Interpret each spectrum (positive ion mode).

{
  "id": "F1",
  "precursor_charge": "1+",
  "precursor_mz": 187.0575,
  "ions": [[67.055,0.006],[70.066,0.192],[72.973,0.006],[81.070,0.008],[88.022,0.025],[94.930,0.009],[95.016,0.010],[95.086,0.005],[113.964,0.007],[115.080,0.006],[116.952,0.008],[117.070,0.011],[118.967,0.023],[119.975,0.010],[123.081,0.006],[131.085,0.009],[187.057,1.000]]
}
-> Likely inorganic or metal-containing ion. A better scan would help confirm this. RT 0.4 min.

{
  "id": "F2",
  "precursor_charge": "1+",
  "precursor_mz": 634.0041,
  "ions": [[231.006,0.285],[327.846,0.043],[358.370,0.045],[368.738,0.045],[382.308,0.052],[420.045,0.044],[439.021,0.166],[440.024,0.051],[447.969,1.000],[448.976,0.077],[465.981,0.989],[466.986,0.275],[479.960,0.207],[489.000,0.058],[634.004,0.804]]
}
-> Likely inorganic or metal-containing ion. RT 1.0 min.

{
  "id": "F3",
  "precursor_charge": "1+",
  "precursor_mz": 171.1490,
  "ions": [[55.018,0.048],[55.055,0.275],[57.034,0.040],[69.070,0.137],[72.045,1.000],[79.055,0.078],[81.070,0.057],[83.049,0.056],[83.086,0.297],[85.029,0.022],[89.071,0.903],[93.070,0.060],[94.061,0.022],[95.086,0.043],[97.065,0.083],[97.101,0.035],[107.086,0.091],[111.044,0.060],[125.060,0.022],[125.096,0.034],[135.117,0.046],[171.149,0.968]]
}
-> C9H19N2O+; most likely C9H18N2O as [M+H]+. No structure assigned. RT 0.6 min.
Annotated peaks: m/z 171.149 C9H19N2O+ precursor; m/z 107.086 C8H11+ loss of CH8N2O; m/z 97.065 C6H9O+ loss of C3H10N2; m/z 95.086 C7H11+ loss of C2H8N2O; m/z 93.070 C7H9+ loss of C2H10N2O; m/z 89.071 C3H9N2O+ loss of C6H10; m/z 83.086 C6H11+ loss of C3H8N2O; m/z 83.049 C5H7O+ loss of C4H12N2; m/z 81.070 C6H9+ loss of C3H10N2O; m/z 79.055 C6H7+ loss of C3H12N2O; m/z 72.045 C3H6NO+ loss of C6H13N; m/z 69.070 C5H9+; m/z 57.034 C3H5O+; m/z 55.055 C4H7+; m/z 55.018 C3H3O+
Chance of each structure for C9H18N2O [M+H]+: 3-Cyclohexyl-1,1-dimethylurea, CN(C)C(=O)NC1CCCCC1 (0.48); other (0.52)

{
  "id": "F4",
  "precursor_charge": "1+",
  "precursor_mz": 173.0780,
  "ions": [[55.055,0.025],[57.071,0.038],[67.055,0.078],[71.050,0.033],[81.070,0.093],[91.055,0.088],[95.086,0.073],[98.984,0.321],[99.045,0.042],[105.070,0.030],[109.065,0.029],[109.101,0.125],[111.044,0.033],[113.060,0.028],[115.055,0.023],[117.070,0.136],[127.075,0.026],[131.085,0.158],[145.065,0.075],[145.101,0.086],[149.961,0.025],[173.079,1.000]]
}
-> The ion is C6H14NaO4+. This ion alone may not settle the call. RT 1.0 min.

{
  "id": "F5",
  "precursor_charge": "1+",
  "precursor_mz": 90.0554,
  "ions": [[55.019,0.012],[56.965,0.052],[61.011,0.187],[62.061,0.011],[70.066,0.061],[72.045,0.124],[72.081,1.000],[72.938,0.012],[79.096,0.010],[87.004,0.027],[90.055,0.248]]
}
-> The ion is C3H8NO2+. RT 0.6 min.

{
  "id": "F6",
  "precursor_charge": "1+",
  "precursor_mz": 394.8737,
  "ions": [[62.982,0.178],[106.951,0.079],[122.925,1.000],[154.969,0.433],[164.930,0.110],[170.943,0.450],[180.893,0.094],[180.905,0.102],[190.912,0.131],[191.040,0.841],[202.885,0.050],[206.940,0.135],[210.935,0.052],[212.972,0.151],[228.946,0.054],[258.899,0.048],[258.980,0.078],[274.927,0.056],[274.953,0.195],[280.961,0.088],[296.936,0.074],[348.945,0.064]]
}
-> Likely inorganic or metal-containing ion. RT 0.4 min.

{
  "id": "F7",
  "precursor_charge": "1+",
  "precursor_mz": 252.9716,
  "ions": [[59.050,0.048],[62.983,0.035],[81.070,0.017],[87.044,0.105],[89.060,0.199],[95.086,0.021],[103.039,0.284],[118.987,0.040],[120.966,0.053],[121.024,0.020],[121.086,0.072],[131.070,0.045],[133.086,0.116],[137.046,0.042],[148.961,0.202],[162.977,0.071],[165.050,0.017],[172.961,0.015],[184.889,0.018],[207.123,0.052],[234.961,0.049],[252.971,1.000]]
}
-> C4H7NaO9P+; most likely C4H7O9P as [M+Na]+. No structure assigned. A better scan would help confirm this. RT 0.5 min.
Annotated peaks: m/z 252.971 C4H7NaO9P+ precursor; m/z 234.961 C4H5NaO8P+ loss of H2O; m/z 172.961 C3H3NaO5P+ loss of CH4O4; m/z 162.977 C2H5NaO5P+ loss of C2H2O4; m/z 148.961 CH3NaO5P+; m/z 118.987 CH5NaO3P+

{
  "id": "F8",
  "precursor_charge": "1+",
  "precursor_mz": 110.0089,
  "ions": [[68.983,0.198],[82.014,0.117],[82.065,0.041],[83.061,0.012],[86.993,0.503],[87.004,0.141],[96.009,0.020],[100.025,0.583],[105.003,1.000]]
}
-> Likely magnesium adduct ion: MgC3H4NO2+. RT 0.5 min.

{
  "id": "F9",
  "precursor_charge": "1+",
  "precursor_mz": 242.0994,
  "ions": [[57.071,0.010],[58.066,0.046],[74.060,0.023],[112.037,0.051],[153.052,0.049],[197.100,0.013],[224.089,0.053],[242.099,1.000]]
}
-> Likely pantothenic acid, CC(C)(CO)C(O)C(=O)NCCC(=O)O (C9H17NO5, [M+Na]+). RT 0.6 min.
Annotated peaks: m/z 242.099 C9H17NNaO5+ precursor; m/z 224.089 C9H15NNaO4+ loss of H2O; m/z 153.052 C6H10NaO3+ loss of C3H7NO2; m/z 112.037 C3H7NNaO2+; m/z 74.060 C3H8NO+; m/z 58.066 C3H8N+; m/z 57.071 C4H9+
Chance of each structure for C9H17NO5 [M+Na]+: pantothenic acid, CC(C)(CO)C(O)C(=O)NCCC(=O)O (0.81); other (0.19)

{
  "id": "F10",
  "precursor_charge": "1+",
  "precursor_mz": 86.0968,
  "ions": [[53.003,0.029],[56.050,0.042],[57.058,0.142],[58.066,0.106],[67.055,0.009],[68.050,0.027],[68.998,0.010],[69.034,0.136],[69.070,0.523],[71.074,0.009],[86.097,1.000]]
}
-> C5H12N+; most likely C5H11N as [M+H]+. No structure assigned. RT 0.6 min.
Annotated peaks: m/z 86.097 C5H12N+ precursor; m/z 69.070 C5H9+ loss of NH3; m/z 58.066 C3H8N+ loss of C2H4; m/z 56.050 C3H6N+ loss of C2H6
Chance of each structure for C5H11N [M+H]+: pentan-2-imine, CCCC(C)=N (0.15); Piperidine, C1CCNCC1 (0.10); other (0.75)

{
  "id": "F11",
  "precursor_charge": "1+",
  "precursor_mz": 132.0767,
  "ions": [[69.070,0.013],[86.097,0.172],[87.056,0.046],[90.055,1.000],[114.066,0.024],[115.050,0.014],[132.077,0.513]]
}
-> Likely Creatine, CN(CC(=O)O)C(=N)N (C4H9N3O2, [M+H]+). Class: Carboxylic acids and derivatives. RT 0.8 min.
Annotated peaks: m/z 132.077 C4H10N3O2+ precursor; m/z 90.055 C3H8NO2+ loss of CH2N2; m/z 87.056 C3H7N2O+ loss of CH3NO
Chance of each structure for C4H9N3O2 [M+H]+: Creatine, CN(CC(=O)O)C(=N)N (0.89); other (0.11)

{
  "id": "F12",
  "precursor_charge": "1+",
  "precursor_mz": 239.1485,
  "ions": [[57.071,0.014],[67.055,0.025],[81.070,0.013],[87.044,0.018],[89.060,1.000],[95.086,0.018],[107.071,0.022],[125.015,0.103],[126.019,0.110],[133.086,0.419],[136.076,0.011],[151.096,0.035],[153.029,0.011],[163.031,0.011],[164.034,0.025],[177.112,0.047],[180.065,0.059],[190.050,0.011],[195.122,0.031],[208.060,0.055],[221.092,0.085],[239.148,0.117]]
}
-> Likely pentaethylene glycol, OCCOCCOCCOCCOCCO or a close isomer (C10H22O6, [M+H]+). Class: Organooxygen compounds. RT 1.0 min.
Annotated peaks: m/z 239.148 C10H23O6+ precursor; m/z 89.060 C4H9O2+
Chance of each structure for C10H22O6 [M+H]+: pentaethylene glycol, OCCOCCOCCOCCOCCO (0.41); other (0.59)

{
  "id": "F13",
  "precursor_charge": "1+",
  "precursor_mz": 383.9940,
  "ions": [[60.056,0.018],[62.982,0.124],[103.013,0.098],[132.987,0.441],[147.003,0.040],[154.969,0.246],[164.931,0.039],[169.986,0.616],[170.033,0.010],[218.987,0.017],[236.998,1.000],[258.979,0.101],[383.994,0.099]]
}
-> Likely inorganic or metal-containing ion. RT 0.4 min.

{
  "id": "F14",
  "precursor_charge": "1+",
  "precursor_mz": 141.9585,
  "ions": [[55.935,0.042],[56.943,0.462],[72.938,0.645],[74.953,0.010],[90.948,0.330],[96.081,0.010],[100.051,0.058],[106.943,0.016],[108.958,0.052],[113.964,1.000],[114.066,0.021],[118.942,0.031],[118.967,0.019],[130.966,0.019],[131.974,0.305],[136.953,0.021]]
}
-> Likely inorganic or metal-containing ion. RT 0.5 min.

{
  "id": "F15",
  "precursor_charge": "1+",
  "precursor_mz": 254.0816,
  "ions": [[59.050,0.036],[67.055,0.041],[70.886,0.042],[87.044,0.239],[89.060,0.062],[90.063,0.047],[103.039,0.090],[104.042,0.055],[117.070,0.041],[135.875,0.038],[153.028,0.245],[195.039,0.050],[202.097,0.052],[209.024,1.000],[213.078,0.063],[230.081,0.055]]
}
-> Neutral losses: C2H7N to 209.024. Ranked ion formulas (unconfirmed): C15H12NO3+ 0.59. Top candidate: [M+H]+ of C15H11NO3. If C15H12NO3+: main product ions: 117.070 C9H9+, 67.055 C5H7+. RT 0.8 min.

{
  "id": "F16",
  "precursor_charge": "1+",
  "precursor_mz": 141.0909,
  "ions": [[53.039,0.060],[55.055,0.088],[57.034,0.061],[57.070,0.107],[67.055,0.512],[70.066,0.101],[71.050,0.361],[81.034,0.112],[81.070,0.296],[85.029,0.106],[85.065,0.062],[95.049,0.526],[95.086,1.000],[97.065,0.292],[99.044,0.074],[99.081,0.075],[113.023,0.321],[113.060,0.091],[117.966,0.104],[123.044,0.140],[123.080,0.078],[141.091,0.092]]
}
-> Neutral losses: CH2O2 to 95.086, C2H6O to 95.049, C4H8 to 85.029, C2H4O2 to 81.070. Small ions: 113.060 C6H9O2+, 99.081 C6H11O+, 99.044 C5H7O2+, 97.065 C6H9O+, 95.086 C7H11+, 95.049 C6H7O+, 85.065 C5H9O+, 85.029 C4H5O2+, 81.070 C6H9+, 81.034 C5H5O+, 71.050 C4H7O+, 70.066 C4H8N+, 67.055 C5H7+, 57.070 C4H9+, 57.034 C3H5O+, 55.055 C4H7+, 53.039 C4H5+. RT 1.0 min.

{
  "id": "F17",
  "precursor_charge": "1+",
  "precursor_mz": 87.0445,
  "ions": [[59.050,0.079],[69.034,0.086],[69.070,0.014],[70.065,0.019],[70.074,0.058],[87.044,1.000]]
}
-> Neutral losses: H2O to 69.034, CO to 59.050. Small ions: 69.034 C4H5O+, 59.050 C3H7O+. RT 0.8 min.

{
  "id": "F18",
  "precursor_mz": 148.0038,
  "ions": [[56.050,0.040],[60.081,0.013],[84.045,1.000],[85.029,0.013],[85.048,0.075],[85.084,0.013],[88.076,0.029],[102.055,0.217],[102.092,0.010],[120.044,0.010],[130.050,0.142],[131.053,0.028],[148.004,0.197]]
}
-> The ion is C2H7NNaO3S+. This ion alone may not settle the call. Some main peaks are unassigned, so the spectrum may be mixed. RT 0.4 min.

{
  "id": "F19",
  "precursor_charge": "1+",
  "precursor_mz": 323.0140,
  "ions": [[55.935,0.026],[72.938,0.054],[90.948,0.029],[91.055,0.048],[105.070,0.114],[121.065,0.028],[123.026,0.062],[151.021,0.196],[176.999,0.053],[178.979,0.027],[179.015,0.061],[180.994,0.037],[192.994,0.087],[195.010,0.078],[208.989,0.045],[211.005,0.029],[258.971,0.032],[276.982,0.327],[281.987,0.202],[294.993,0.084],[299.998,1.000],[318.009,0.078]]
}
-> Likely iron adduct ion: FeC12H15N2O3S+. RT 1.1 min.

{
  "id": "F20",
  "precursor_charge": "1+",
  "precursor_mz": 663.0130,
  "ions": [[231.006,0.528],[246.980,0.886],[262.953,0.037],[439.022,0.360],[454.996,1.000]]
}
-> Ranked ion formulas (unconfirmed): C28H17NaO16P+ 0.24; C23H21O19P2+ 0.15. RT 1.0 min.

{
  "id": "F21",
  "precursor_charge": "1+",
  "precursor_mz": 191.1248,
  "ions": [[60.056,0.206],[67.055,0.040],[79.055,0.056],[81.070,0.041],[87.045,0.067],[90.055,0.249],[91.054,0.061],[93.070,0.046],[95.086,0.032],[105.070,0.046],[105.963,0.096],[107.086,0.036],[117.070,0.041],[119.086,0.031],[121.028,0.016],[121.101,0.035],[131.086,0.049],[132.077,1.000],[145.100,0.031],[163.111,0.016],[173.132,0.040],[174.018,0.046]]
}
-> Unassigned. RT 0.7 min.

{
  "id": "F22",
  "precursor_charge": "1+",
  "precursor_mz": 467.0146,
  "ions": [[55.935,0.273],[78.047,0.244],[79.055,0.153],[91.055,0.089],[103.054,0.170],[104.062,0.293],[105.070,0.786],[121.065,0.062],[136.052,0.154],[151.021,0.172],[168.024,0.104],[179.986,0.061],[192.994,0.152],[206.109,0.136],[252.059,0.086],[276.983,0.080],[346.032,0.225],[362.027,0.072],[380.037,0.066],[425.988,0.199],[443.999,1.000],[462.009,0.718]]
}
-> Likely iron adduct ion: FeC17H17NO11+. RT 0.8 min.

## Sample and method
Acquired on: q-exactive plus
Study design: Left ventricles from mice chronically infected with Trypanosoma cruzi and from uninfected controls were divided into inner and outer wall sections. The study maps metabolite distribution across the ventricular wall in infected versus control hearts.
Run type: pooled QC
Study: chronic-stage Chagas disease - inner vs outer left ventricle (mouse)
